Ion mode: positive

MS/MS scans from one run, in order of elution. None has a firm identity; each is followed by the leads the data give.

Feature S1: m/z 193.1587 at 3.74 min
91.0530 / 0.05 C7H7+
93.0703 / 0.07 C7H9+
115.0811 / 0.06
119.0482 / 0.56
119.0869 / 0.09
120.0530 / 0.08
133.1039 / 0.15
134.1021 / 0.07
135.0797 / 0.05 C9H11O+ loss of C4H10
135.1170 / 1.00 C10H15+ loss of C3H6O
136.1172 / 0.08
168.0759 / 0.05
175.1469 / 0.79 C13H19+ loss of H2O
183.0925 / 0.08
Which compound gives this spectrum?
C13H21O+; most likely C13H20O as [M+H]+. No structure assigned. This scan alone may not settle the call.
Chance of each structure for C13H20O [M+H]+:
1-(3-methyl-6-prop-1-en-2-ylcyclohex-2-en-1-yl)propan-2-one, C=C(C)C1CCC(C)=CC1CC(C)=O 0.08
CC(=O)CCC1=C(C)C=CCC1(C)C 0.07
something else 0.85

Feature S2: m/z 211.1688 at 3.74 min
95.0844 / 0.15 C7H11+
99.0435 / 0.62 C5H7O2+
107.0834 / 0.13
109.1020 / 0.12
119.0832 / 0.24
125.0930 / 0.13
133.1018 / 0.53
135.1162 / 0.59 C10H15+ loss of C3H8O2
141.0915 / 0.17
153.1263 / 0.25 C10H17O+ loss of C3H6O
175.1479 / 1.00 C13H19+ loss of 2 H2O
193.1211 / 0.22
193.1573 / 0.47 C13H21O+ loss of H2O
211.1656 / 0.25
Which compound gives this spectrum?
C13H23O2+; most likely C13H22O2 as [M+H]+. No structure assigned. This scan alone may not settle the call.

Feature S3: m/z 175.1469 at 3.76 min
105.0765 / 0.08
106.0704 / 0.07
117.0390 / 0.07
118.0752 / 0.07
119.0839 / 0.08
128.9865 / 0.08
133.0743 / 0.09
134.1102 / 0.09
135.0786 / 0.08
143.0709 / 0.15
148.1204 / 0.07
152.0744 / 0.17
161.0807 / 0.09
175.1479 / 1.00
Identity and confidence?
Precursor loses C4H8 to 119.0839. No formula scored well. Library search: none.

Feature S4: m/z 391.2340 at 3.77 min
107.0869 / 0.08
111.0780 / 0.08
125.0947 / 0.09 C8H13O+
153.0914 / 0.08
157.0845 / 0.15 C8H13O3+
171.0934 / 0.09
217.1423 / 0.30 C11H21O4+
223.1001 / 0.08
231.1185 / 0.13
245.1368 / 0.09 C12H21O5+
355.2127 / 0.34
356.2158 / 0.09
373.2197 / 1.00 C19H33O7+ loss of H2O
389.1983 / 0.34
Best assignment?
Ion formula probably C19H35O8+. This scan alone may not settle the call.
Chance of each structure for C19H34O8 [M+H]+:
CCC(CC(C)C(=O)OCC(O)COC(=O)CCCCCCO)C(=O)OC 0.13
something else 0.87

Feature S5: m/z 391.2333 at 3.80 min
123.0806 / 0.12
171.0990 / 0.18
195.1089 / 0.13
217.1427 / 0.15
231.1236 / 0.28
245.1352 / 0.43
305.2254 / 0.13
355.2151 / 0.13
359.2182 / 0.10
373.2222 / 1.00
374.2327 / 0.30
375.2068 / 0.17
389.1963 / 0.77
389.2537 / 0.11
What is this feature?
Ion formula probably C19H35O8+. This scan alone may not settle the call.

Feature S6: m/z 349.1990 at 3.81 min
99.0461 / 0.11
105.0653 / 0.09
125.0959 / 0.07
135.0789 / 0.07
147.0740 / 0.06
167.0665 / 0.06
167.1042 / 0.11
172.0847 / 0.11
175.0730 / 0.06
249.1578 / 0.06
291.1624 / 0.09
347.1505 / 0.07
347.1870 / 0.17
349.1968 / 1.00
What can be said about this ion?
Small ions: 125.0959 C8H13O+, 105.0653 C3H9N2O2+. No formula scored well. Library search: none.

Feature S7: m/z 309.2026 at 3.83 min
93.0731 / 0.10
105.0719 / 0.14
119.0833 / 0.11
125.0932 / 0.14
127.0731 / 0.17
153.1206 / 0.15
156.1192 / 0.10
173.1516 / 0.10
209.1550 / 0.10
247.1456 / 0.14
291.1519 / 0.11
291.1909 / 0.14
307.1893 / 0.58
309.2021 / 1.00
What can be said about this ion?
Precursor loses H2O to 291.1909. No formula scored well. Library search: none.

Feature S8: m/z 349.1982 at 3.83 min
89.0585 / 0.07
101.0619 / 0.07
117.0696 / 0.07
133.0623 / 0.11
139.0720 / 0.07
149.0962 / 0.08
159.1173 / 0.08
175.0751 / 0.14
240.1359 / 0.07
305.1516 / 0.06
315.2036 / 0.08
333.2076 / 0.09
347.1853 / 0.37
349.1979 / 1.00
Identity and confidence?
Ion formula probably C18H30NaO5+. This scan alone may not settle the call.

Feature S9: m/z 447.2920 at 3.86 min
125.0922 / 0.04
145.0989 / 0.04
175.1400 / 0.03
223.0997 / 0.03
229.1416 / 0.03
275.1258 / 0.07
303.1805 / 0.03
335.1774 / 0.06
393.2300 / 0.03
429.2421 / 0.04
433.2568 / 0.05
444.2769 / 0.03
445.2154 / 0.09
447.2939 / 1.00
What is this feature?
No formula scored well. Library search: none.

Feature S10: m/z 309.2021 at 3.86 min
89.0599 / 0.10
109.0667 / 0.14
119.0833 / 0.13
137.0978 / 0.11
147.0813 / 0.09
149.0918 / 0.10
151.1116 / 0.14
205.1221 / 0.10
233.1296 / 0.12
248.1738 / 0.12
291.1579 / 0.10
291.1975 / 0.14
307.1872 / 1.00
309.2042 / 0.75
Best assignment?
Small ions: 149.0918 C5H13N2O3+, 89.0599 C4H9O2+. No formula scored well. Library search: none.

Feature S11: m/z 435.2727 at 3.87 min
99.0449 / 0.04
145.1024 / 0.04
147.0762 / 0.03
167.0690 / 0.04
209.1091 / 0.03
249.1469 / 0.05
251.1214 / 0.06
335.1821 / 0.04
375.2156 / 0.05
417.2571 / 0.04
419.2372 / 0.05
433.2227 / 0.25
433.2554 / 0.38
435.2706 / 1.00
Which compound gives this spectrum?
Ion formula probably C23H40NaO6+. This scan alone may not settle the call.

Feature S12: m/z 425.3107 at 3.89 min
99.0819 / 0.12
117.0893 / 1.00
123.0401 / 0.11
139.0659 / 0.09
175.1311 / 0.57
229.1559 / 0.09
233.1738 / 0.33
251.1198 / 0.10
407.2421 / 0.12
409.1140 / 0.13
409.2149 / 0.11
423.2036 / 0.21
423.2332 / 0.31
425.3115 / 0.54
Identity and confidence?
Ion formula probably C21H45O8+. Some main peaks are unassigned, so the spectrum may be mixed.

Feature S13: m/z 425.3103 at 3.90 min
81.0737 / 0.06
101.0946 / 0.08
109.0651 / 0.05 C7H9O+
117.0908 / 1.00 C6H13O2+
118.0918 / 0.05
175.1321 / 0.59 C9H19O3+
176.1359 / 0.09
193.1274 / 0.08
233.1725 / 0.20
251.1823 / 0.14
367.2743 / 0.07
389.2254 / 0.06
423.2319 / 0.28
425.3137 / 0.24 C21H45O8+ (precursor)
Annotation?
[M+H]+ of C21H44O8, probably PPG (7), CC(O)COC(C)COC(C)COC(C)COC(C)COC(C)COC(C)CO. This scan alone may not settle the call.
Chance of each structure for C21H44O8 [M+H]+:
PPG (7), CC(O)COC(C)COC(C)COC(C)COC(C)COC(C)COC(C)CO 0.77
CC(O)COCC(C)OCC(C)OCC(C)OCC(C)OCC(C)OCC(C)O 0.09
something else 0.14

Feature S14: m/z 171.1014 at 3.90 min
79.0536 / 0.12 C6H7+ loss of C3H8O3
83.0491 / 0.07 C5H7O+ loss of C4H8O2
85.0617 / 0.10
93.0299 / 0.13
93.0688 / 0.11 C7H9+ loss of C2H6O3
99.0428 / 0.23 C5H7O2+ loss of C4H8O
101.0207 / 0.31
107.0853 / 0.25 C8H11+ loss of CH2O2 + H2O
111.0438 / 0.20 C6H7O2+ loss of C3H8O
125.0961 / 0.19 C8H13O+ loss of CH2O2
135.0789 / 0.15 C9H11O+ loss of 2 H2O
143.1017 / 0.07
153.0918 / 0.09
171.1004 / 1.00 C9H15O3+ (precursor)
What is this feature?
C9H15O3+; most likely C9H14O3 as [M+H]+. No structure assigned. This scan alone may not settle the call.
Chance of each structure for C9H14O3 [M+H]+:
4-methoxy-2-propyl-2,3-dihydropyran-6-one, CCCC1CC(OC)=CC(=O)O1 0.10
something else 0.90

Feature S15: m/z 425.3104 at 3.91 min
99.0812 / 0.06
109.0606 / 0.04
115.0736 / 0.05
117.0902 / 1.00 C6H13O2+
118.0944 / 0.05
149.0965 / 0.04
175.1327 / 0.53 C9H19O3+
233.1735 / 0.15 C12H25O4+
251.1844 / 0.11 C12H27O5+
291.2208 / 0.04
309.2263 / 0.04 C15H33O6+
423.2004 / 0.14
423.2355 / 0.13
425.3080 / 0.26 C21H45O8+ (precursor)
Identity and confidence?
[M+H]+ of C21H44O8, probably PPG (7), CC(O)COC(C)COC(C)COC(C)COC(C)COC(C)COC(C)CO. This scan alone may not settle the call.
Chance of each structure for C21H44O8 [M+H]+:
PPG (7), CC(O)COC(C)COC(C)COC(C)COC(C)COC(C)COC(C)CO 0.77
CC(O)COCC(C)OCC(C)OCC(C)OCC(C)OCC(C)OCC(C)O 0.09
something else 0.14

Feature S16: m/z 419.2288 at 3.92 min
97.1023 / 0.18
125.0933 / 0.22
157.0847 / 0.20 C8H13O3+
167.0702 / 0.13 C9H11O3+
171.0995 / 0.11
213.1110 / 0.41 C11H17O4+
227.1258 / 0.81
231.1222 / 0.84
245.1387 / 1.00 C13H17N4O+
383.2007 / 0.30
401.2171 / 0.93 C21H29N4O4+ loss of H2O
402.2260 / 0.19 C21H30N4O4+•
417.1515 / 0.19
417.2367 / 0.37
What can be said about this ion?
Ion formula probably C21H31N4O5+. This scan alone may not settle the call.

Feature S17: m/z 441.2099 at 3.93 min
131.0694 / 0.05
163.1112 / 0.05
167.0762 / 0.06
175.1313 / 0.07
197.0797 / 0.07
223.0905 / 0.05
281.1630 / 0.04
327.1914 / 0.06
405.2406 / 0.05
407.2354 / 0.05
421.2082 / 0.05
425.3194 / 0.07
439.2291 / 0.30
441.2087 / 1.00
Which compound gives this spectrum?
The ion is C20H34NaO9+. This ion alone may not settle the call.

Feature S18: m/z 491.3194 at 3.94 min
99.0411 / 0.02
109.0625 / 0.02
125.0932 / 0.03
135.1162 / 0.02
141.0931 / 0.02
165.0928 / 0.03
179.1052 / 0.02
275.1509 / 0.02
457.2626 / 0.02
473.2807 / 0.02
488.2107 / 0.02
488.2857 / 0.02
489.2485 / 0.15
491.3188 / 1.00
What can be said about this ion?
Small ions: 135.1162 C10H15+. No formula scored well. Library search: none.

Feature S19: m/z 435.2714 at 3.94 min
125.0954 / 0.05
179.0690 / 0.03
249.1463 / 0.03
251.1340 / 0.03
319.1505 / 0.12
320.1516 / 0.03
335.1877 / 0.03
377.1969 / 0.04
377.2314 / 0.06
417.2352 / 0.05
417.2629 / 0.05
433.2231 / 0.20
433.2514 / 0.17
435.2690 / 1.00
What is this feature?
Ion formula probably C23H40NaO6+. This scan alone may not settle the call.

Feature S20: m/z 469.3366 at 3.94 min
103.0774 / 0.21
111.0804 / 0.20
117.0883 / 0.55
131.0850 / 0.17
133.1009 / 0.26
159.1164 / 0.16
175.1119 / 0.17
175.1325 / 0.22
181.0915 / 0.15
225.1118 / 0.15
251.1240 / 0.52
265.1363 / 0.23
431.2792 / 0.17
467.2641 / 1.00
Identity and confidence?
Small ions: 159.1164 C12H15+, 133.1009 C10H13+, 131.0850 C10H11+, 111.0804 C7H11O+. No formula scored well. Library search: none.

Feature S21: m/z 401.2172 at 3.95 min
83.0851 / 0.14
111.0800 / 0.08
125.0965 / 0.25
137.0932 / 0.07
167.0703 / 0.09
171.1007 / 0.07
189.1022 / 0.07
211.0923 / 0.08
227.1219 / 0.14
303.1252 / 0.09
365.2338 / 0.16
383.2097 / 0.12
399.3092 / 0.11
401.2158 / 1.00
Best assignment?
Ion formula probably C20H33O8+.

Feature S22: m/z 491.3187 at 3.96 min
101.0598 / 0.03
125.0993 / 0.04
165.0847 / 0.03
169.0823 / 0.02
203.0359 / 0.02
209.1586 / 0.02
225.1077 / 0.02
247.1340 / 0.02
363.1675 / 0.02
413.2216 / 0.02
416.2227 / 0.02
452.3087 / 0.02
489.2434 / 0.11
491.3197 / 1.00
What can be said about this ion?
Small ions: 101.0598 C5H9O2+. No formula scored well. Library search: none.

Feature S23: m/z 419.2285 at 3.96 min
97.0989 / 0.16
125.0942 / 0.15
157.0873 / 0.21
171.1013 / 0.22 C9H15O3+
189.1113 / 0.11 C9H17O4+
213.1110 / 0.46 C11H17O4+
227.1276 / 0.71 C12H19O4+
228.1317 / 0.11
231.1226 / 0.31 C11H19O5+
245.1355 / 0.48
383.2035 / 0.22 C20H31O7+ loss of 2 H2O
401.2152 / 1.00 C20H33O8+ loss of H2O
402.2208 / 0.16
417.2415 / 0.27
Annotation?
Ion formula probably C20H35O9+.

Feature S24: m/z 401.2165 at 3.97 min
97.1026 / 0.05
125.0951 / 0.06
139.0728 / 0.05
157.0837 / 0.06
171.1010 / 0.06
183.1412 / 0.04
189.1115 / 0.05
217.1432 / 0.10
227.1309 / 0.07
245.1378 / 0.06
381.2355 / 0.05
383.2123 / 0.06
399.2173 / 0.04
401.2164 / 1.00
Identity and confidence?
Ion formula probably C20H33O8+.

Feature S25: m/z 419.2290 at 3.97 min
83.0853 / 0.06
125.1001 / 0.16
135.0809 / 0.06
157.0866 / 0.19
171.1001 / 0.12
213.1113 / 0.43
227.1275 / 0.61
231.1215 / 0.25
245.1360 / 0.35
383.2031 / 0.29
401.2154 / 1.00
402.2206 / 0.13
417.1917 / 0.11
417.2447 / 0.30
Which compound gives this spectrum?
Tentative formulas, best first: C20H35O9+ 0.72; C21H31N4O5+ 0.27. The first would be C20H34O9 as [M+H]+. Assuming C20H35O9+: fragments: 401.2154 C20H33O8+, 383.2031 C20H31O7+, 231.1215 C11H19O5+, 227.1275 C12H19O4+, 213.1113 C11H17O4+, 171.1001 C9H15O3+, 83.0853 C6H11+. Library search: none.

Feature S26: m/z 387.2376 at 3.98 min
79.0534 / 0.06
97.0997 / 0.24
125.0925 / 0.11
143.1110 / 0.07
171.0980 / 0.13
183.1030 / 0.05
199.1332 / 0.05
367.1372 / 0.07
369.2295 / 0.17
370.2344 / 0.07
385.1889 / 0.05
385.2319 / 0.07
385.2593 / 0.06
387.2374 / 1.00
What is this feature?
Ion formula probably C20H35O7+. This scan alone may not settle the call.

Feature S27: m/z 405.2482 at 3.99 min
97.0998 / 0.13 C7H13+
125.0952 / 0.29 C8H13O+
143.1038 / 0.11
171.1008 / 0.24 C9H15O3+
189.1109 / 0.14 C9H17O4+
217.1438 / 0.65
227.1279 / 0.31 C12H19O4+
245.1376 / 0.77 C12H21O5+
246.1412 / 0.13
369.2264 / 0.17 C20H33O6+ loss of 2 H2O
387.2357 / 1.00 C20H35O7+ loss of H2O
388.2369 / 0.13
403.2100 / 0.13
403.2448 / 0.11
Annotation?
Ion formula probably C20H37O8+.

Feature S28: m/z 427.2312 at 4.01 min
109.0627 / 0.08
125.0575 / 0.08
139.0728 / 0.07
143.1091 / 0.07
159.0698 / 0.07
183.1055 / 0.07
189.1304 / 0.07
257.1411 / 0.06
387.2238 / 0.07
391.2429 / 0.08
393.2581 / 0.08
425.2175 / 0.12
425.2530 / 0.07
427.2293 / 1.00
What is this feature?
Ion formula probably C20H36NaO8+. This scan alone may not settle the call.

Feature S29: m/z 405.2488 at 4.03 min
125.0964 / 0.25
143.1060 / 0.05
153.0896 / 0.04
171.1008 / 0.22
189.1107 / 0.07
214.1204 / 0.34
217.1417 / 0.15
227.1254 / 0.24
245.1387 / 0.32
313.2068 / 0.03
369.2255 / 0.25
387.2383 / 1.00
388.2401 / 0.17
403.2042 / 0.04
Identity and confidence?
Ion formula probably C20H37O8+. This scan alone may not settle the call.
